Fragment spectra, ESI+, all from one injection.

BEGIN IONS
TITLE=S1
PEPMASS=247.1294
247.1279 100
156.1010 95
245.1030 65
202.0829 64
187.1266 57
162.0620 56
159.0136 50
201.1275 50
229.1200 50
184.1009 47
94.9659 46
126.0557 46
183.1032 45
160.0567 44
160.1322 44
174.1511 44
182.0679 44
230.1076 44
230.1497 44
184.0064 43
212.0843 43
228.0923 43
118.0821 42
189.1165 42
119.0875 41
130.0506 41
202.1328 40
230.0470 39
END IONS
Tentative composition C10H19N2O5+. Some main peaks are unassigned, so the spectrum may be mixed. Retention time: 0.4 min.

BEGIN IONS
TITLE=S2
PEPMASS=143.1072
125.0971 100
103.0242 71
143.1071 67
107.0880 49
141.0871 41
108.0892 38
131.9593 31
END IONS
Tentatively gamma-Octanolactone, CCCCC1CCC(=O)O1 (C8H14O2, [M+H]+). Retention time: 1.3 min.

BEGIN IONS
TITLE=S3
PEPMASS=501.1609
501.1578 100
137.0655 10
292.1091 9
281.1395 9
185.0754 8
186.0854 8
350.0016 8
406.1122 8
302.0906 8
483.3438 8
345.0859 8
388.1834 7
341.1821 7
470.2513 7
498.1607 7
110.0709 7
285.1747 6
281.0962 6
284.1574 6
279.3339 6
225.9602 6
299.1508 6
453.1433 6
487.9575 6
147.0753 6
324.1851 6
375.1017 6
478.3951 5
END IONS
Tentative composition C20H30NaO13+. Another ion of the same compound would help confirm this. Retention time: 2.1 min.

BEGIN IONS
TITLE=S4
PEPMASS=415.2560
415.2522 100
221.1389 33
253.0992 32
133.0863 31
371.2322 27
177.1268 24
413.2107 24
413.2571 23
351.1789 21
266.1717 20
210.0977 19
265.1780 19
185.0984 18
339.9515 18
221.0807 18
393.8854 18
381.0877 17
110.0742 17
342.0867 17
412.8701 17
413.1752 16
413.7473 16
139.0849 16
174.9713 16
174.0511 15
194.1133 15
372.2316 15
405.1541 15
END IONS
Likely Nonaethylene glycol, OCCOCCOCCOCCOCCOCCOCCOCCOCCO (C18H38O10, [M+H]+). Retention time: 2.5 min.

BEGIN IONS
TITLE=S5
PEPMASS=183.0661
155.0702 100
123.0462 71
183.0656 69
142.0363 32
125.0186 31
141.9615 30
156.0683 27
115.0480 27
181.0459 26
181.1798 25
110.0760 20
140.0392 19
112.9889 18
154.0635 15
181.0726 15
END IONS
Tentative composition C9H11O4+. Some main peaks are unassigned, so the spectrum may be mixed. Retention time: 2.7 min.

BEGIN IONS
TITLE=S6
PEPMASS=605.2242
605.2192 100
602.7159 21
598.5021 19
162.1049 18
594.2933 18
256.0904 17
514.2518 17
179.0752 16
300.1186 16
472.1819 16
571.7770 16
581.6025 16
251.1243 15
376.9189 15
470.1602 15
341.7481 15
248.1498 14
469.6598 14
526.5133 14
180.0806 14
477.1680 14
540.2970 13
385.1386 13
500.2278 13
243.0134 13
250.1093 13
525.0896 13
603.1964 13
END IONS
Tentative composition C28H38NaO13+. A better scan would help confirm this. Some main peaks are unassigned, so the spectrum may be mixed. Retention time: 2.7 min.

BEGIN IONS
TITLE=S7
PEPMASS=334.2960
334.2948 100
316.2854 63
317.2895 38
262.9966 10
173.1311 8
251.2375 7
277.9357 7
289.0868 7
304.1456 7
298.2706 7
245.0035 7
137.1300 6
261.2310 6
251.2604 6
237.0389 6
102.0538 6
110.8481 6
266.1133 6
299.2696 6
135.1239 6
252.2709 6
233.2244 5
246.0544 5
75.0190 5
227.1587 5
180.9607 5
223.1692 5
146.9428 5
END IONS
Tentative composition C18H40NO4+. Confidence 0.60. Retention time: 4.8 min.
Peaks:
- 102.0538 C4H8NO2+
- 173.1311 C13H17+
- 233.2244 C17H29+
- 251.2375 C17H31O+ (loss of CH9NO3)
- 252.2709 C17H34N+ (loss of CH6O4)
- 316.2854 C18H38NO3+ (loss of H2O)
- 334.2948 C18H40NO4+ (precursor)

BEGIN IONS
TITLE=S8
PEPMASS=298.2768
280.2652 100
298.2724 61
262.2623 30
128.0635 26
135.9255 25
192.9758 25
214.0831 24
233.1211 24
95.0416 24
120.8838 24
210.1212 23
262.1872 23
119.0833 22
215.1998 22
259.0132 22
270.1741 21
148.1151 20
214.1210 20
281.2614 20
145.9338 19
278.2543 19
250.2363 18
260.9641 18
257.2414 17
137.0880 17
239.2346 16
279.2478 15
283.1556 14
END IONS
Composition C18H36NO2+; not identified further. A better scan would help confirm this. Some main peaks are unassigned, so the spectrum may be mixed. Retention time: 4.9 min.

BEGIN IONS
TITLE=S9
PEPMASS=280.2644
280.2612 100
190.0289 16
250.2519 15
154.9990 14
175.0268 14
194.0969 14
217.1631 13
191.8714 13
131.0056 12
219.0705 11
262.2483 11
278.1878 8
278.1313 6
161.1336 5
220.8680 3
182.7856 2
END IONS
Tentative composition C18H34NO+. Another ion of the same compound would help confirm this. Some main peaks are unassigned, so the spectrum may be mixed. Retention time: 4.9 min.

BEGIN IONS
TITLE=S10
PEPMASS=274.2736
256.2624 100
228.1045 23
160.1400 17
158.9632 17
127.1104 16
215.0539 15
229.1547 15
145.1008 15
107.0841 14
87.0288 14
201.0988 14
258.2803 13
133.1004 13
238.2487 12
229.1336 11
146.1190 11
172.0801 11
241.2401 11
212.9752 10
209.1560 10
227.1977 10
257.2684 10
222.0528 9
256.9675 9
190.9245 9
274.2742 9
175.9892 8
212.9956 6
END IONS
Tentative composition C16H36NO2+. Retention time: 5.1 min.

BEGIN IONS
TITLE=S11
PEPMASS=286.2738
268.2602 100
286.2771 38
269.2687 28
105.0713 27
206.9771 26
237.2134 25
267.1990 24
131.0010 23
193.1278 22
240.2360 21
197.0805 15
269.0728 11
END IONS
Tentative composition C17H36NO2+. A better scan would help confirm this. Retention time: 5.2 min.

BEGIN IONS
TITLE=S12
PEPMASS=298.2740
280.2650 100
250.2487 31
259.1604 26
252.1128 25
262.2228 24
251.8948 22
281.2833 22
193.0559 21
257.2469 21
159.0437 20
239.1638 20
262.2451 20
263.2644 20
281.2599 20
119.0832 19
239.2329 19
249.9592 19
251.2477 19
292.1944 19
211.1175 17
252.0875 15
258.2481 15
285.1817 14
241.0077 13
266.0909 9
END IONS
Tentative composition C18H36NO2+. Some main peaks are unassigned, so the spectrum may be mixed. Retention time: 5.2 min.

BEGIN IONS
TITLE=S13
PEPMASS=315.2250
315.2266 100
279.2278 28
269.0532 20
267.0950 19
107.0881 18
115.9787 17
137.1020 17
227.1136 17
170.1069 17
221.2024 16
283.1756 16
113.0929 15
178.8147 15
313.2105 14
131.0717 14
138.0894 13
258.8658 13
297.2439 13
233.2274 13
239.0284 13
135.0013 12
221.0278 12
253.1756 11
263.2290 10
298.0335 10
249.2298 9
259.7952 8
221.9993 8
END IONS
Tentative composition C14H32N2NaO4+. Another ion of the same compound would help confirm this. Retention time: 5.2 min.

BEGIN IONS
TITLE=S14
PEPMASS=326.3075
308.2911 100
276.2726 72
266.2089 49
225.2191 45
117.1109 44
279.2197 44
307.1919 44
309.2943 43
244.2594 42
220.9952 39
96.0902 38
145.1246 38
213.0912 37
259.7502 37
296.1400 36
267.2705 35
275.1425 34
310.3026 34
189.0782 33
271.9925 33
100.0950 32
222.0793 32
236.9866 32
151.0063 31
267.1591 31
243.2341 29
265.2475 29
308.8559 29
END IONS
Tentative composition C20H40NO2+. A better scan would help confirm this. Some main peaks are unassigned, so the spectrum may be mixed. Retention time: 5.4 min.

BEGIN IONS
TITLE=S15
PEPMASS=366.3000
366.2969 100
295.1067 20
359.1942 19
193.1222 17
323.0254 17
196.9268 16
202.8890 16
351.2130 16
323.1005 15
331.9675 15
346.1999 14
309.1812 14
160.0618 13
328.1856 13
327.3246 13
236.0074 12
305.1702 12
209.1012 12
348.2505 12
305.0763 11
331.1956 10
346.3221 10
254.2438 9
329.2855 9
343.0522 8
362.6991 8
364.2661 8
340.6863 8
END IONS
Composition C20H41NNaO3+; not identified further. Another ion of the same compound would help confirm this. Some main peaks are unassigned, so the spectrum may be mixed. Retention time: 5.4 min.

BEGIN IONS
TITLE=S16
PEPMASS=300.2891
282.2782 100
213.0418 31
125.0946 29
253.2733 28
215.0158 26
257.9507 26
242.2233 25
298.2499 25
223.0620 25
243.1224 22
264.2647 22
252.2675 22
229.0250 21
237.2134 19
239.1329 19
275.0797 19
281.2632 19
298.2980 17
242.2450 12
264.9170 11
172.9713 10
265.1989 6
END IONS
Composition C18H38NO2+; not identified further. Some main peaks are unassigned, so the spectrum may be mixed. Retention time: 5.5 min.

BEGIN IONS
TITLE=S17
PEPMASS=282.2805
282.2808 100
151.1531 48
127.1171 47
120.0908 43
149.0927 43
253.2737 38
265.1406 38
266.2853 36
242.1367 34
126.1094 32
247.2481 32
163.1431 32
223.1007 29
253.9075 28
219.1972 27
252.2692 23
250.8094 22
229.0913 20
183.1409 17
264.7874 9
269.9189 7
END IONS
Tentative composition C18H36NO+. A better scan would help confirm this. Some main peaks are unassigned, so the spectrum may be mixed. Retention time: 5.6 min.

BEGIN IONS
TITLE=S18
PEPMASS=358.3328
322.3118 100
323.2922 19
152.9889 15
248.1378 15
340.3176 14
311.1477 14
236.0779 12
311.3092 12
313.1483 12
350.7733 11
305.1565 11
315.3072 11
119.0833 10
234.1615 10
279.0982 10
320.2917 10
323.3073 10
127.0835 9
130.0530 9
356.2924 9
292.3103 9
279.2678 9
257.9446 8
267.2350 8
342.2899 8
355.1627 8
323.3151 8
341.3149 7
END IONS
Tentative composition C21H44NO3+. Retention time: 5.7 min.

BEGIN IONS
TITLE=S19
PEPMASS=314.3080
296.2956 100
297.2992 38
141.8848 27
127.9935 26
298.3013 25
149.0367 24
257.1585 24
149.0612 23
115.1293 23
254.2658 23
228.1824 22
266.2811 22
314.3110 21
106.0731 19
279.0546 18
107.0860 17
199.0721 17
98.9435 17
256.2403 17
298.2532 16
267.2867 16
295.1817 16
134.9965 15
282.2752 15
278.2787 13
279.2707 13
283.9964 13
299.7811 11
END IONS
Tentative composition C19H40NO2+. A better scan would help confirm this. Some main peaks are unassigned, so the spectrum may be mixed. Retention time: 5.8 min.

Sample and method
Organism: Homo sapiens
Mass spectrometer: maXis
Method: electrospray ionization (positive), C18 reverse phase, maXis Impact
Clinical group: healthy
Extract: ethanol-water (1:1)
Material: skin swab
Study: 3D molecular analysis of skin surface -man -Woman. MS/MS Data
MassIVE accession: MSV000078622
